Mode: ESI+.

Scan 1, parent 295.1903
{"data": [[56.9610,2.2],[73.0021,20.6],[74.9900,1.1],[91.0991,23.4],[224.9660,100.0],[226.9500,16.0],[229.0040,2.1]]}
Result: Reads as siloxane background ion. This scan alone may not settle the call. Estimated probability 0.93. It comes off at 56.8 min.

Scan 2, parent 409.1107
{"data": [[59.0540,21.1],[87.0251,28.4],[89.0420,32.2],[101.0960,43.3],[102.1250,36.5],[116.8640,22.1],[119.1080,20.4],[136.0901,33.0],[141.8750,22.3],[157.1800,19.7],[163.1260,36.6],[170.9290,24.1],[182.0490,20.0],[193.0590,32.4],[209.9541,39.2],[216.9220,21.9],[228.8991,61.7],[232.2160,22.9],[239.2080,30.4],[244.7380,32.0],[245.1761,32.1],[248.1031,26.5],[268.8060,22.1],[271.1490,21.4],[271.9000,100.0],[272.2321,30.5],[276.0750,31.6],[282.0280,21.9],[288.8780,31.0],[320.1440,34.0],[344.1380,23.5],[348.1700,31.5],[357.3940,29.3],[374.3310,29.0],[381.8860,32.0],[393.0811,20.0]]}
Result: Ion formula probably C17H22NaO10+. This scan alone may not settle the call. Much of the strong signal is not assigned to this ion. It comes off at 56.8 min.

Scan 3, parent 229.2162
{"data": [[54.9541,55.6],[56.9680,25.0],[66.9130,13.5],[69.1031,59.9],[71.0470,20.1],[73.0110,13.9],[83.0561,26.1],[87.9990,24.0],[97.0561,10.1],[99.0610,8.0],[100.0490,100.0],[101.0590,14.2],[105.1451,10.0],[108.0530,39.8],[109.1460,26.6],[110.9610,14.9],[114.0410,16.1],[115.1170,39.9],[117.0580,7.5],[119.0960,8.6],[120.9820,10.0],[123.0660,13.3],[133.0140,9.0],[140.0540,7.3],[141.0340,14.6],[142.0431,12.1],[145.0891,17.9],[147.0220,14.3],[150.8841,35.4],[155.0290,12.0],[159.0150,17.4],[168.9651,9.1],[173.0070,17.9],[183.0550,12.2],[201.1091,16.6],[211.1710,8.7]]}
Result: Ion formula probably C14H29O2+. It comes off at 56.8 min.

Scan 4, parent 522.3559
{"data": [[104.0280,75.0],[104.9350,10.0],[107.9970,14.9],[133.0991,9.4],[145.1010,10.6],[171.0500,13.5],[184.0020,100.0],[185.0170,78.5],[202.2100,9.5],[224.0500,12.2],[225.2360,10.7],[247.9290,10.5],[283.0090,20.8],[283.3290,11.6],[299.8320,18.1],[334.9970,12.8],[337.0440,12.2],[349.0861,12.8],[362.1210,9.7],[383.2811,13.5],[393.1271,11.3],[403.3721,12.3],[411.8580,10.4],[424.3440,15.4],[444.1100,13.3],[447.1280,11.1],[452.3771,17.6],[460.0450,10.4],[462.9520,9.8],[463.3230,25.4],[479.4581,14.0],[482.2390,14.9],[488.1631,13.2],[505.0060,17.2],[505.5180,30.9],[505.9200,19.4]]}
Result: Ion formula probably C26H53NO7P+. Much of the strong signal is not assigned to this ion. It comes off at 56.8 min.

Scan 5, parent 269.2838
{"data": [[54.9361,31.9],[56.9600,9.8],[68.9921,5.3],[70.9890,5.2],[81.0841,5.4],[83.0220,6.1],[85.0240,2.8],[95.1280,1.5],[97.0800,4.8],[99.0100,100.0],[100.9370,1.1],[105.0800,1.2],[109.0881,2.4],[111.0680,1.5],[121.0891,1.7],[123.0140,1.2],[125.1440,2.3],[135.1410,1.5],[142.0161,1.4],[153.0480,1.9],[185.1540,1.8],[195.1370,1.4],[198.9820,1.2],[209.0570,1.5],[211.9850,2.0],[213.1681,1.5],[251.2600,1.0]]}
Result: Ion formula probably C18H37O+. This scan alone may not settle the call. Much of the strong signal is not assigned to this ion. It comes off at 56.8 min.

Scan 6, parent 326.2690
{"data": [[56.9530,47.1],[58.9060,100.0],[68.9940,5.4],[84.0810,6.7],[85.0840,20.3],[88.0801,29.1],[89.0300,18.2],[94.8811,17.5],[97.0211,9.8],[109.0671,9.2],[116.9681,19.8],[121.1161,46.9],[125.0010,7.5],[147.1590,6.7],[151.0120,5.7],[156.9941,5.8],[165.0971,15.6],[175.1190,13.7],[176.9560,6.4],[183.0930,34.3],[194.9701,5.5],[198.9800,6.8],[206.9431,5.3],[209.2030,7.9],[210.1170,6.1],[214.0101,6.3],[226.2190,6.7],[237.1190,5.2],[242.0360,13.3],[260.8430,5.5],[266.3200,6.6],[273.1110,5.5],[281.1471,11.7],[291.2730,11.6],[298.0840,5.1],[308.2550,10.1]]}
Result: Ion formula probably C19H36NO3+. Much of the strong signal is not assigned to this ion. It comes off at 56.8 min.

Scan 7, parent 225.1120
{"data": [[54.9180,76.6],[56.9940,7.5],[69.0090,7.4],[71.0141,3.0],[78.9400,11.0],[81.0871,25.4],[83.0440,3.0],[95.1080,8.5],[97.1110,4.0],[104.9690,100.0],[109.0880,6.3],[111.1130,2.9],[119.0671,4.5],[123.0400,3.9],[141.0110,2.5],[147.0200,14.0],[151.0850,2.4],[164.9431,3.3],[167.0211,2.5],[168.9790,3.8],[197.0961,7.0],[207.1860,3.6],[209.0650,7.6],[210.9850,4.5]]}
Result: Ion formula C12H17O4+; adduct and structure open. This scan alone may not settle the call. It comes off at 56.8 min.

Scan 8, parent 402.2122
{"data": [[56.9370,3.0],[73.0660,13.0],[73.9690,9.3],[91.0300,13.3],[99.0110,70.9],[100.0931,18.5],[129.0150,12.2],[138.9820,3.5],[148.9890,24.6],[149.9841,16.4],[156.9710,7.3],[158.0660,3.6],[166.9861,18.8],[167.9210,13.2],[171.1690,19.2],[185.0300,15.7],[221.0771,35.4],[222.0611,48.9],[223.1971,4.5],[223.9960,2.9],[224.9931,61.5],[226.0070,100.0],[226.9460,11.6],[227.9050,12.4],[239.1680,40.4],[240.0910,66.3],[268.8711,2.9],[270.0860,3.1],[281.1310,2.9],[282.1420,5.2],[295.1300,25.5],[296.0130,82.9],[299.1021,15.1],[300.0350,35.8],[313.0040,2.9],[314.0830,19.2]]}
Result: Reads as siloxane background ion. This scan alone may not settle the call. Estimated probability 0.93. It comes off at 56.8 min.

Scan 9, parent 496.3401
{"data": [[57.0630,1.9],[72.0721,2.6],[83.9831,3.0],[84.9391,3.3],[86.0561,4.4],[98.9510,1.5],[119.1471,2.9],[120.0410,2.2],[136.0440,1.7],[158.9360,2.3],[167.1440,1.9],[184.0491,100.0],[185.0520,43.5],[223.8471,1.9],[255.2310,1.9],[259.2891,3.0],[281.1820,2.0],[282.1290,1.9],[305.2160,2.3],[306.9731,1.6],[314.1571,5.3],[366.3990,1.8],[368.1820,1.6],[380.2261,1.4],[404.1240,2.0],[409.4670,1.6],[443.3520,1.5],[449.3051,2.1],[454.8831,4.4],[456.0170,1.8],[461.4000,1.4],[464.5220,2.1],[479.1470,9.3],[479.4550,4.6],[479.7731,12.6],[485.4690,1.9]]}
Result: Ion formula probably C24H51NO7P+. Likely class: Glycerophospholipids. Estimated probability 0.62. It comes off at 56.8 min.

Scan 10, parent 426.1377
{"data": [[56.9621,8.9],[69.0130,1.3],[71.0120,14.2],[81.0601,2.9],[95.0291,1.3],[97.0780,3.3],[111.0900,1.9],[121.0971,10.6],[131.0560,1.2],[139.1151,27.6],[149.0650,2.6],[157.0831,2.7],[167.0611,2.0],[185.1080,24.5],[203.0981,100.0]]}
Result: Ion formula probably C17H25NNaO10+. This ion alone may not settle the call. It comes off at 56.8 min.

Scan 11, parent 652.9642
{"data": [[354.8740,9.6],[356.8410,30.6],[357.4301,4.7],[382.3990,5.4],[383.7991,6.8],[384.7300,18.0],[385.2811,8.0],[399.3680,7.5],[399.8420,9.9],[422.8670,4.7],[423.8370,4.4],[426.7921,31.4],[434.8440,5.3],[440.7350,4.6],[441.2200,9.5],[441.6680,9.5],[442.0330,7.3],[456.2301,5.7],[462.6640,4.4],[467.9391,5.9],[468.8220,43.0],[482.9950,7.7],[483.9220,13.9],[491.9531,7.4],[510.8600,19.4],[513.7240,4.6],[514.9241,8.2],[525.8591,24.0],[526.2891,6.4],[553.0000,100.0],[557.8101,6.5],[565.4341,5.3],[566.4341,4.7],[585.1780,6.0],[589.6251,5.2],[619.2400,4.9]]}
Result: Reads as inorganic or metal-containing ion. Estimated probability 0.65. It comes off at 56.8 min.

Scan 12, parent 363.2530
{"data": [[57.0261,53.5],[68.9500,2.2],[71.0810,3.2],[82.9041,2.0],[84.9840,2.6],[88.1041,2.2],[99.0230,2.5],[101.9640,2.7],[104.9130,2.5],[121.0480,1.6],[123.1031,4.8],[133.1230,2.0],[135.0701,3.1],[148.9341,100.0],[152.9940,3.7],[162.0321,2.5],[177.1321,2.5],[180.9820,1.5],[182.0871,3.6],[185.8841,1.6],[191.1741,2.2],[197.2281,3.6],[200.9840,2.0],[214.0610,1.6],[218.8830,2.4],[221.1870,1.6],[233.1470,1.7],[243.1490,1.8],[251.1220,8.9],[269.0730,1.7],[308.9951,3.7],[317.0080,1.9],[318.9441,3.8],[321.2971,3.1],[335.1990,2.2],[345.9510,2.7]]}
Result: Ion formula probably C22H35O4+. Much of the strong signal is not assigned to this ion. It comes off at 56.8 min.

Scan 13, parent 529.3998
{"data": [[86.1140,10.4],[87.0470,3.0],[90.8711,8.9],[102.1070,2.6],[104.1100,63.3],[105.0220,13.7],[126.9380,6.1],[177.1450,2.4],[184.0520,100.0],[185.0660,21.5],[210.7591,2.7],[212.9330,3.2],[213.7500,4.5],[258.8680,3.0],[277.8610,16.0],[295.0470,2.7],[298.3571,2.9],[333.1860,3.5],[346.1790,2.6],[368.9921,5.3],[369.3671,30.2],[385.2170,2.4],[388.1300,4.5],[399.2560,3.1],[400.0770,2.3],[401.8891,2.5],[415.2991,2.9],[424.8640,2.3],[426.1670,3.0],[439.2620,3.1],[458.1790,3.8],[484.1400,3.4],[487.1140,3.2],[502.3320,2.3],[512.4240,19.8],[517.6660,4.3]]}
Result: Ion formula probably C32H53N2O4+. This scan alone may not settle the call. It comes off at 56.8 min.

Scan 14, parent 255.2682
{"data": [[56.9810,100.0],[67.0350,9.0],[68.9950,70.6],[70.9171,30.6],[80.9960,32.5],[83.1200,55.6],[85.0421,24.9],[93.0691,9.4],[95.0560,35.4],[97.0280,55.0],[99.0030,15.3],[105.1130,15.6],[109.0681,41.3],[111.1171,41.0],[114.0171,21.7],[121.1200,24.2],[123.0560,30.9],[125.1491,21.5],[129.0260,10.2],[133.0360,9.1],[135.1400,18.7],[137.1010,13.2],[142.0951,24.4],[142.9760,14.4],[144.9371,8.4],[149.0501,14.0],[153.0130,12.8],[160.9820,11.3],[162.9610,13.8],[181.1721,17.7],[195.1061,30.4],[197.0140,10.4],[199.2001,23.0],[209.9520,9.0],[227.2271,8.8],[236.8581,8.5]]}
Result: Not annotated. It comes off at 56.8 min.

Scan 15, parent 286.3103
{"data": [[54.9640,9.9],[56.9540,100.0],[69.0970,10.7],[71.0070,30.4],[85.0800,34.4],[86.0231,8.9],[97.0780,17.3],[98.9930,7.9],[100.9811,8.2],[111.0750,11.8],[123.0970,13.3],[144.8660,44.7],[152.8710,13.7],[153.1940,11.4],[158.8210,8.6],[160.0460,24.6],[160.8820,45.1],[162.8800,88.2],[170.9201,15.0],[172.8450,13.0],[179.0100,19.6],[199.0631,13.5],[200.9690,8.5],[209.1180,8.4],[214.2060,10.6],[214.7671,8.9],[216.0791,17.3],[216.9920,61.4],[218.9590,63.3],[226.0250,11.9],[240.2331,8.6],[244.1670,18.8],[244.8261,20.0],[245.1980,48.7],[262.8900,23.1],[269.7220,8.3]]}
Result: Ion formula probably C18H40NO+. Much of the strong signal is not assigned to this ion. It comes off at 56.8 min.

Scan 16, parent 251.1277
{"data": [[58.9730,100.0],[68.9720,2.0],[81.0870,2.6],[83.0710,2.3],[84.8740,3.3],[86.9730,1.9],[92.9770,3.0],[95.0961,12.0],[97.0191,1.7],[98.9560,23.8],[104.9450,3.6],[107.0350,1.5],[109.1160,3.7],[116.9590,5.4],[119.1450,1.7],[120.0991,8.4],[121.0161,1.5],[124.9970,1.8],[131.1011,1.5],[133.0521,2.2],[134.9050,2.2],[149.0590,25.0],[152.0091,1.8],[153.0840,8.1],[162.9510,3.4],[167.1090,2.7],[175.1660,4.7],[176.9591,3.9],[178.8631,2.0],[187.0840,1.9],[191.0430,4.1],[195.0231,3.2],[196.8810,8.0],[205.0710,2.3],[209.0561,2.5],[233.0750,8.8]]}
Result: Ion formula C14H19O4+; adduct and structure open. This scan alone may not settle the call. Much of the strong signal is not assigned to this ion. It comes off at 56.8 min.

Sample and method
Species: Homo sapiens
Mass spectrometer: Orbitrap Eclipse
Material: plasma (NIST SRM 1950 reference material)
Method: MS/MS in quadrupole linear ion trap
Project: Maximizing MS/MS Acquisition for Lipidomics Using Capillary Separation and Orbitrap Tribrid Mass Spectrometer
Tags: lipidomics, nanoLC, tribrid instrument
MassIVE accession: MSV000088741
